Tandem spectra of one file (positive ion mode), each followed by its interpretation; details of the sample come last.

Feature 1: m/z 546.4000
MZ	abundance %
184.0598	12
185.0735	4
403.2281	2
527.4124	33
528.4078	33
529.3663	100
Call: Tentative composition C29H56NO8+. This scan alone may not settle the call. Elutes at 6.8 min.

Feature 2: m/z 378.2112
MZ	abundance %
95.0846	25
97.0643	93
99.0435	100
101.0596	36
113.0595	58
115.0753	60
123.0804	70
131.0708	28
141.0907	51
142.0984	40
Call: Tentative composition C17H32NO8+. This scan alone may not settle the call. Estimated probability 0.74. Elutes at 7.0 min.

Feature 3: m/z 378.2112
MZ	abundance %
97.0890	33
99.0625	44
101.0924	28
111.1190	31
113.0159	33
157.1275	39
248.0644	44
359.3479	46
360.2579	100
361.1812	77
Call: Tentative composition C17H32NO8+. This scan alone may not settle the call. Elutes at 7.0 min.

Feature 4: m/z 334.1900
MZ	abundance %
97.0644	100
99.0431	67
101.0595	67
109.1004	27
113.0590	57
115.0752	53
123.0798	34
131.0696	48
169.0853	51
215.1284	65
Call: Small ions: 131.0696 C6H11O3+, 123.0798 C8H11O+, 115.0752 C6H11O2+, 113.0590 C6H9O2+, 109.1004 C8H13+, 101.0595 C5H9O2+, 97.0644 C6H9O+. Elutes at 7.0 min.

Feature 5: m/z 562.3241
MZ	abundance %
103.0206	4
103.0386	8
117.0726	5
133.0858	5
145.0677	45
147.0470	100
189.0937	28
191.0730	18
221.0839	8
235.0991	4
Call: Small ions: 103.0386 C4H7O3+. Tentative formulas, best first: C24H52NO11S+ (93% of fragment height). Elutes at 7.1 min.

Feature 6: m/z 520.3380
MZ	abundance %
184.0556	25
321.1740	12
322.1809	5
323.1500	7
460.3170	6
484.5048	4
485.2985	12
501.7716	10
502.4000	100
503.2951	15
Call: The ion is C26H51NO7P+. This scan alone may not settle the call. Some main peaks are unassigned, so the spectrum may be mixed. Elutes at 7.2 min.

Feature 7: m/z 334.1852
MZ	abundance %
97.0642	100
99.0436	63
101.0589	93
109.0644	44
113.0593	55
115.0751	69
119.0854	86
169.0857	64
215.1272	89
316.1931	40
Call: Ion C15H28NO7+, likely [M+NH4]+ of C15H24O7; structure open. This scan alone may not settle the call. Estimated probability 0.71. Elutes at 7.2 min.

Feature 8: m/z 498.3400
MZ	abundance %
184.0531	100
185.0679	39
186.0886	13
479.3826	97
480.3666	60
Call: Tentative composition C27H48NO7+. This scan alone may not settle the call. Elutes at 7.3 min.

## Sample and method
Organism: Homo sapiens
Instrument: LTQ Velos ETD
Run details: material: blood plasma; method: LC-MS/MS lipidomics positive mode; clinical group: reference population, no known metabolic disease
Study: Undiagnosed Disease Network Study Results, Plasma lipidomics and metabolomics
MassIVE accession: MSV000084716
